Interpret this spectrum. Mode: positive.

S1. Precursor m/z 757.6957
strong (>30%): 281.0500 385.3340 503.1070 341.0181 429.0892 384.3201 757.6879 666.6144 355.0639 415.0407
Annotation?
Formula: undetermined. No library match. Eluted at 712 s.

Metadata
Source given for the study: unidentified soil organisms
Instrument: TripleTOF 5600
Method: positive mode, TripleTOF 5600
Material: soil
Study: Nitrogen deposition soil samples
Repository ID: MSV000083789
